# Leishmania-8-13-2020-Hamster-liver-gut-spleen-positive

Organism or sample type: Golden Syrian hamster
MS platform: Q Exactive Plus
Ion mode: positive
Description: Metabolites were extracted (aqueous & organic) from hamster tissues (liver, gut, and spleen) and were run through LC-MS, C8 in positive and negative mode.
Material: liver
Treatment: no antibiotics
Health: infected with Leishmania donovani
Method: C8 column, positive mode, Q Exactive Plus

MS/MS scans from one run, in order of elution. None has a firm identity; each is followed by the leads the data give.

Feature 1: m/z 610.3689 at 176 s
# TALL (> 30 %)
86.0969 [C5H12N+] / 184.0733 [C5H15NO4P+]
# MEDIUM (10–30 %)
124.9999 [C2H6O4P+] / 610.3700 [C29H57NO10P+ (precursor)]
# SHORT (≤ 10 %)
60.0815 [C3H10N+] / 71.0735 / 98.9845
Tentatively the lipid PC 21:1;O2 (C29H56NO10P, [M+H]+).

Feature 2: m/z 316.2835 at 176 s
# TALL (> 30 %)
98.0968 [C6H12N+] / 106.0866 [C4H12NO2+] / 116.1072 [C6H14NO+] / 134.1176 [C6H16NO2+ loss of C12H22O] / 298.2739 [C18H36NO2+ loss of H2O] / 316.2844 [C18H38NO3+ (precursor)]
# MEDIUM (10–30 %)
57.0706 [C4H9+] / 70.0658 [C4H8N+] / 71.0861 [C5H11+] / 88.0761 [C4H10NO+]
# SHORT (≤ 10 %)
85.1016 [C6H13+] / 86.0969 [C5H12N+] / 241.2160 [C15H29O2+ loss of C3H9NO] / 298.3085
[M+H]+ of C18H37NO3; a weak lead is N,N-bis(2-hydroxypropyl)dodecanamide, CCCCCCCCCCCC(=O)N(CC(C)O)CC(C)O or something close to it. Class: Fatty Acyls.
Ranked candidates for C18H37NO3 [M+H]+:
  N,N-bis(2-hydroxypropyl)dodecanamide, CCCCCCCCCCCC(=O)N(CC(C)O)CC(C)O, p=0.62
  something else, p=0.38

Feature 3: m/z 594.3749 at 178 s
# TALL (> 30 %)
86.0968 [C5H12N+] / 184.0733 [C5H15NO4P+]
# MEDIUM (10–30 %)
124.9999 [C2H6O4P+] / 594.3760 [C29H57NO9P+ (precursor)]
# SHORT (≤ 10 %)
60.0814 [C3H10N+]
Probably PC 21:1;O, C29H57NO9P, as [M]+.

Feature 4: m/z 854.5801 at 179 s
# TALL (> 30 %)
71.0861 [C5H11+] / 87.0445 [C4H7O2+] / 89.0601 [C4H9O2+] / 133.0859 [C6H13O3+]
# MEDIUM (10–30 %)
85.1016 [C6H13+] / 91.0546 [C7H7+] / 121.0649 [C8H9O+] / 131.0703 [C6H11O3+] / 175.0965 [C8H15O4+] / 177.1122 [C8H17O4+] / 247.2053 [C17H27O+] / 291.2313 [C19H31O2+]
# SHORT (≤ 10 %)
147.0803 [C10H11O+] / 854.5820 [C43H84NO15+ (precursor)]
[M+NH4]+ of C43H80O15; a weak lead is CCCCCCCCCc1ccc(OCCOCCOCCOCCOCCOCCOCCOCCOCCOCCOCCOCCOCCOCCO)cc1 or something close to it.
Ranked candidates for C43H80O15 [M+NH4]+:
  CCCCCCCCCc1ccc(OCCOCCOCCOCCOCCOCCOCCOCCOCCOCCOCCOCCOCCOCCO)cc1, p=0.33
  CCC(C)CCC(CC)c1ccc(OCCOCCOCCOCCOCCOCCOCCOCCOCCOCCOCCOCCOCCOCCO)cc1, p=0.06
  CCCCCCC(C)(C)c1ccc(OCCOCCOCCOCCOCCOCCOCCOCCOCCOCCOCCOCCOCCOCCO)cc1, p=0.04
  something else, p=0.57

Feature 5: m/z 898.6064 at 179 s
# TALL (> 30 %)
71.0861 [C5H11+] / 87.0445 [C4H7O2+] / 89.0601 [C4H9O2+] / 133.0860 [C6H13O3+]
# MEDIUM (10–30 %)
85.1016 [C6H13+] / 86.0969 / 91.0546 [C7H7+] / 121.0649 [C8H9O+] / 131.0703 [C6H11O3+] / 175.0966 [C8H15O4+] / 177.1122 [C8H17O4+] / 184.0733 [C9H12O4+•] / 247.2053 [C17H27O+] / 291.2314 [C19H31O2+]
[M+NH4]+ of C45H84O16; a weak lead is CCCCCCCCCc1ccc(OCCOCCOCCOCCOCCOCCOCCOCCOCCOCCOCCOCCOCCOCCOCCO)cc1 or something close to it.
Ranked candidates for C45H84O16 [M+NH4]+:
  CCCCCCCCCc1ccc(OCCOCCOCCOCCOCCOCCOCCOCCOCCOCCOCCOCCOCCOCCOCCO)cc1, p=0.39
  CCC(C)CCC(CC)c1ccc(OCCOCCOCCOCCOCCOCCOCCOCCOCCOCCOCCOCCOCCOCCOCCO)cc1, p=0.04
  something else, p=0.57

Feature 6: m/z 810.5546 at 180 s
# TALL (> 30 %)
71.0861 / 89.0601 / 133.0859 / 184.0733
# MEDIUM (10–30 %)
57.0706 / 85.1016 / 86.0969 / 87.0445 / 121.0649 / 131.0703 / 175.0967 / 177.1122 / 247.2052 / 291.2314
By mass alone: 89.0601 C4H9O2+, 87.0445 C4H7O2+, 86.0969 C5H12N+, 85.1016 C6H13+, 71.0861 C5H11+, 57.0706 C4H9+. Often a marker: 89.0601 (polyethylene glycol unit); isomers are possible.

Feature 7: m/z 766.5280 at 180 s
# TALL (> 30 %)
71.0861 [C5H11+] / 89.0601 [C4H9O2+] / 133.0859 [C6H13O3+]
# MEDIUM (10–30 %)
57.0706 [C4H9+] / 85.1016 [C6H13+] / 87.0445 [C4H7O2+] / 91.0546 [C7H7+] / 121.0649 [C8H9O+] / 131.0703 [C6H11O3+] / 177.1122 [C8H17O4+] / 247.2052 [C17H27O+] / 291.2314 [C19H31O2+]
# SHORT (≤ 10 %)
147.0803 [C10H11O+] / 175.0966 [C8H15O4+]
[M+NH4]+ of C39H72O13; a weak lead is CCCCCCCCCc1ccc(OCCOCCOCCOCCOCCOCCOCCOCCOCCOCCOCCOCCO)cc1 or something close to it.
Ranked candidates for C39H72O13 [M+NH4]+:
  CCCCCCCCCc1ccc(OCCOCCOCCOCCOCCOCCOCCOCCOCCOCCOCCOCCO)cc1, p=0.33
  CCCCCCC(C)(C)c1ccc(OCCOCCOCCOCCOCCOCCOCCOCCOCCOCCOCCOCCO)cc1, p=0.04
  something else, p=0.63

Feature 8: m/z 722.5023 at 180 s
# TALL (> 30 %)
71.0861 [C5H11+] / 89.0601 [C4H9O2+] / 133.0860 [C6H13O3+]
# MEDIUM (10–30 %)
57.0706 [C4H9+] / 85.1016 [C6H13+] / 87.0445 [C4H7O2+] / 91.0546 [C7H7+] / 121.0649 [C8H9O+] / 131.0703 [C6H11O3+] / 177.1122 [C8H17O4+] / 247.2053 [C17H27O+] / 291.2315 [C19H31O2+] / 335.2577 [C21H35O3+]
# SHORT (≤ 10 %)
147.0804 [C10H11O+]
[M+NH4]+ of C37H68O12; a weak lead is CCCCCCCCCc1ccc(OCCOCCOCCOCCOCCOCCOCCOCCOCCOCCOCCO)cc1 or something close to it. Class: Phenol ethers.
Ranked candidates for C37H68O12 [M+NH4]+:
  CCCCCCCCCc1ccc(OCCOCCOCCOCCOCCOCCOCCOCCOCCOCCOCCO)cc1, p=0.37
  CCCCCCC(C)(C)c1ccc(OCCOCCOCCOCCOCCOCCOCCOCCOCCOCCOCCO)cc1, p=0.11
  CCC(C)CCC(CC)c1ccc(OCCOCCOCCOCCOCCOCCOCCOCCOCCOCCOCCO)cc1, p=0.06
  something else, p=0.46

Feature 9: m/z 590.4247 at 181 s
# TALL (> 30 %)
71.0861 [C5H11+] / 89.0601 / 133.0859 / 291.2314 [C19H31O2+] / 573.3989 [C31H57O9+ loss of NH3]
# MEDIUM (10–30 %)
57.0706 [C4H9+] / 85.1016 [C6H13+] / 87.0445 [C4H7O2+] / 121.0649 [C8H9O+] / 165.0909 [C10H13O2+] / 177.1121 / 247.2053 [C17H27O+] / 335.2574 / 447.2586 [C22H39O9+ loss of C9H21N]
[M+NH4]+ of C31H56O9; a weak lead is CCCCCCCCCc1ccc(OCCOCCOCCOCCOCCOCCOCCOCCO)cc1 or something close to it. Class: Phenol ethers.
Ranked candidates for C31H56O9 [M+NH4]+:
  CCCCCCCCCc1ccc(OCCOCCOCCOCCOCCOCCOCCOCCO)cc1, p=0.30
  CCCCCCC(C)(C)c1ccc(OCCOCCOCCOCCOCCOCCOCCOCCO)cc1, p=0.20
  something else, p=0.50

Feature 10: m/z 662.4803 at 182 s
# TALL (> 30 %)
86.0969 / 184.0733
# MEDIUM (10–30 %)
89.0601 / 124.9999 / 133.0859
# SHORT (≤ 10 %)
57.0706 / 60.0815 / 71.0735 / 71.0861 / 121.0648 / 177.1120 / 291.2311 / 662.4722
By mass alone: 89.0601 C4H9O2+, 86.0969 C5H12N+, 71.0861 C5H11+, 60.0815 C3H10N+.

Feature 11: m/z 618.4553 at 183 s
# TALL (> 30 %)
71.0862 [C5H11+] / 89.0601 / 133.0860 / 477.3575 / 618.4574 [C33H64NO9+ (precursor)]
# MEDIUM (10–30 %)
57.0706 [C4H9+] / 79.0548 [C6H7+] / 85.1016 [C6H13+] / 137.0597 [C8H9O2+] / 177.1123 / 184.0733 [C9H12O4+•] / 291.2316 [C19H31O2+] / 559.1683 / 573.4002 [C31H57O9+ loss of C2H7N]
Likely formula C33H60O9 ([M+NH4]+, ion C33H64NO9+).
Ranked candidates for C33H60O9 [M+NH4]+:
  CCCCCCCCCCCc1ccc(OCCOCCOCCOCCOCCOCCOCCOCCO)cc1 (in silico), p=0.13
  CCCCCCCCCc1ccc(OCCOCCOCCOCCOCCOCCOCCOCCOCC)cc1 (in silico), p=0.03
  something else, p=0.84

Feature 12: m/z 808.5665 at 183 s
# TALL (> 30 %)
86.0969 [C5H12N+] / 184.0733 [C5H15NO4P+]
# MEDIUM (10–30 %)
124.9999 [C2H6O4P+]
# SHORT (≤ 10 %)
60.0815 [C3H10N+] / 71.0735 / 98.9845
[M+H]+ of C42H82NO11P; a weak lead is CCCCCCCCCCCCCCCC(=O)OCC(COP(=O)([O-])OCC[N+](C)(C)C)OC(=O)CCCCCCCC1OOC(CCCCCCCC)O1 or something close to it. Class: Glycerophospholipids.
Ranked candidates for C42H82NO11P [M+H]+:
  CCCCCCCCCCCCCCCC(=O)OCC(COP(=O)([O-])OCC[N+](C)(C)C)OC(=O)CCCCCCCC1OOC(CCCCCCCC)O1, p=0.33
  something else, p=0.67

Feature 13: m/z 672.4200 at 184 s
# TALL (> 30 %)
86.0969 [C5H12N+] / 184.0733 / 613.3467 [C30H55NaO9P+ loss of C3H9N]
# MEDIUM (10–30 %)
67.0548 [C5H7+] / 124.9999 / 146.9818 [C2H5NaO4P+] / 489.3548 [C28H50NaO5+ loss of C5H14NO4P] / 672.4213 [C33H64NNaO9P+ (precursor)]
# SHORT (≤ 10 %)
57.0706 / 60.0815 [C3H10N+] / 71.0735 / 81.0704 / 98.9845 / 109.1014 [C8H13+]
Ion formula probably C33H64NNaO9P+.

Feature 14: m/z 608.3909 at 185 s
# TALL (> 30 %)
86.0969 [C5H12N+] / 184.0733 [C5H15NO4P+] / 467.3759 [C28H51O5+ loss of C2H8NO4P]
# MEDIUM (10–30 %)
67.0549 [C5H7+] / 81.0704 [C6H9+] / 109.1014 [C8H13+] / 124.9999 [C2H6O4P+] / 341.3045 [C21H41O3+] / 608.3926 [C30H59NO9P+ (precursor)]
# SHORT (≤ 10 %)
57.0706 [C4H9+] / 60.0815 [C3H10N+] / 71.0861 [C5H11+] / 95.0859 [C7H11+] / 449.3644 [C28H49O4+ loss of C2H10NO5P]
Ion formula probably C30H59NO9P+. Class: Glycerophospholipids.

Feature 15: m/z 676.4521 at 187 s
# TALL (> 30 %)
86.0968 [C5H12N+] / 184.0732 [C5H15NO4P+]
# MEDIUM (10–30 %)
124.9998 [C2H6O4P+]
# SHORT (≤ 10 %)
60.0815 [C3H10N+] / 87.0445 [C4H7O2+] / 676.4536 [C35H67NO9P+ (precursor)]
Ion formula probably C35H67NO9P+.

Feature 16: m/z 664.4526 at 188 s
# TALL (> 30 %)
86.0969 [C5H12N+] / 184.0733 [C5H15NO4P+]
# MEDIUM (10–30 %)
124.9999 [C2H6O4P+]
# SHORT (≤ 10 %)
60.0815 [C3H10N+] / 71.0735 / 98.9845 / 664.4517 [C34H67NO9P+ (precursor)]
Probably PC 26:1;O, C34H66NO9P, as [M+H]+.

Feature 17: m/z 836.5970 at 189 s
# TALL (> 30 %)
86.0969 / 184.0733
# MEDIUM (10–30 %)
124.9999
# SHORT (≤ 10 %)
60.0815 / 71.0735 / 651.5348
By mass alone: 86.0969 C5H12N+, 60.0815 C3H10N+.

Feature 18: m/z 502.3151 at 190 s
# TALL (> 30 %)
91.0546 [C7H7+ benzyl/tropylium] / 133.1013 [C10H13+] / 149.0962 [C10H13O+] / 361.2734 [C23H37O3+ loss of C6H7NO3]
# MEDIUM (10–30 %)
57.0706 [C4H9+] / 67.0549 [C5H7+] / 69.0705 [C5H9+] / 79.0548 [C6H7+] / 81.0704 [C6H9+] / 93.0703 [C7H9+] / 105.0702 [C8H9+] / 171.1018 [C9H15O3+] / 189.1122 [C9H17O4+]
# SHORT (≤ 10 %)
95.0860 [C7H11+]
[M+NH4]+ of C29H40O6, probably CCCc1ccc(C2OC(C(O)CO)C3OC(c4ccc(CCC)cc4)OC(CCC)C3O2)cc1.
Ranked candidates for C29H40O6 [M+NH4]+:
  CCCc1ccc(C2OC(C(O)CO)C3OC(c4ccc(CCC)cc4)OC(CCC)C3O2)cc1, p=0.74
  something else, p=0.26

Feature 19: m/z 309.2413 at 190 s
# TALL (> 30 %)
67.0549 [C5H7+] / 71.0862 [C5H11+] / 79.0548 [C6H7+] / 81.0704 [C6H9+] / 93.0703 [C7H9+] / 179.1430 [C12H19O+ loss of C7H14O2] / 277.2158 [C18H29O2+ loss of CH4O]
# MEDIUM (10–30 %)
55.0550 [C4H7+] / 69.0705 [C5H9+] / 81.0340 [C5H5O+] / 95.0859 [C7H11+] / 99.0808 [C6H11O+] / 107.0858 [C8H11+] / 151.1118 [C10H15O+ loss of C9H18O2]
Tentatively the lipid FA 18:3;O methyl ester (C19H32O3, [M+H]+).

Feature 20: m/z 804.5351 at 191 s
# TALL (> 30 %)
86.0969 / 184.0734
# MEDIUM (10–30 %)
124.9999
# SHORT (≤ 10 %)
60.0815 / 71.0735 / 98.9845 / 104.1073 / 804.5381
By mass alone: 86.0969 C5H12N+, 60.0815 C3H10N+.

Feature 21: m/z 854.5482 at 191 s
# TALL (> 30 %)
86.0969 [C5H12N+] / 184.0733 [C5H15NO4P+]
# MEDIUM (10–30 %)
124.9999 [C2H6O4P+]
# SHORT (≤ 10 %)
60.0815 [C3H10N+] / 71.0735 / 98.9845 / 104.1073 / 854.5507 [C46H81NO11P+ (precursor)]
Tentatively the lipid PC 38:6;O3 (C46H80NO11P, [M+H]+).

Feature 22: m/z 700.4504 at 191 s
# TALL (> 30 %)
86.0969 [C5H12N+] / 184.0733 / 641.3781 [C32H59NaO9P+ loss of C3H9N] / 700.4519 [C35H68NNaO9P+ (precursor)]
# MEDIUM (10–30 %)
67.0549 [C5H7+] / 71.0736 / 109.1015 [C8H13+] / 124.9999 / 146.9817 [C2H5NaO4P+] / 517.3859 [C30H54NaO5+ loss of C5H14NO4P]
# SHORT (≤ 10 %)
57.0706 [C4H9+] / 60.0815 [C3H10N+] / 71.0861 [C5H11+] / 81.0703 [C6H9+]
Ion formula C35H68NNaO9P+; adduct and structure open. Class: Glycerophospholipids. This scan alone may not settle the call.

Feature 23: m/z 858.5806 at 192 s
# TALL (> 30 %)
86.0969 [C5H12N+] / 184.0734 [C5H15NO4P+]
# MEDIUM (10–30 %)
125.0000 [C2H6O4P+]
# SHORT (≤ 10 %)
60.0815 [C3H10N+] / 71.0736 / 98.9845 / 104.1074 / 858.5819 [C46H85NO11P+ (precursor)]
Ion formula probably C46H85NO11P+. Class: Glycerophospholipids.

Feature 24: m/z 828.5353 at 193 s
# TALL (> 30 %)
86.0969 [C5H12N+] / 184.0733 [C5H15NO4P+]
# MEDIUM (10–30 %)
124.9999 [C2H6O4P+]
# SHORT (≤ 10 %)
60.0815 [C3H10N+] / 71.0735 / 98.9845 [H4O4P+] / 104.1073 / 828.5376 [C44H79NO11P+ (precursor)]
Ion formula probably C44H79NO11P+. Class: Glycerophospholipids.

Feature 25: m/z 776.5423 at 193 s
# TALL (> 30 %)
86.0969 [C5H12N+] / 184.0733 [C5H15NO4P+]
# MEDIUM (10–30 %)
124.9999 [C2H6O4P+]
# SHORT (≤ 10 %)
60.0815 [C3H10N+] / 71.0735 / 98.9845 / 104.1073 / 185.0769
Tentatively the lipid PS 35:1 (C41H78NO10P, [M+H]+).

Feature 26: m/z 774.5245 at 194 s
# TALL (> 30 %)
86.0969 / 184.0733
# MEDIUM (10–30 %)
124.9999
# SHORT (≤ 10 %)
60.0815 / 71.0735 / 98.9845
By mass alone: 86.0969 C5H12N+, 60.0815 C3H10N+.

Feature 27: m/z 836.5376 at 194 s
# TALL (> 30 %)
86.0969 [C5H12N+] / 184.0733 [C5H15NO4P+]
# MEDIUM (10–30 %)
124.9999 [C2H6O4P+]
# SHORT (≤ 10 %)
60.0815 [C3H10N+] / 71.0735 / 98.9845 / 651.5331 / 653.4725 [C41H66O4P+ loss of C5H13NO6] / 777.4631 / 836.5326
Likely formula C46H78NO10P ([M+H]+, ion C46H79NO10P+). This scan alone may not settle the call.

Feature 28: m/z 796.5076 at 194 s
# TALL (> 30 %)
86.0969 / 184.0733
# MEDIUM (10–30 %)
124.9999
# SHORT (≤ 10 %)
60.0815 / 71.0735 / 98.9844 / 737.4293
By mass alone: 86.0969 C5H12N+, 60.0815 C3H10N+.

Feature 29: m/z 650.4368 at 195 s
# TALL (> 30 %)
86.0969 [C5H12N+] / 184.0733 [C5H15NO4P+]
# MEDIUM (10–30 %)
124.9999 [C2H6O4P+]
# SHORT (≤ 10 %)
60.0815 [C3H10N+] / 650.4393 [C33H65NO9P+ (precursor)]
Probably PC 25:1;O, C33H65NO9P, as [M]+.
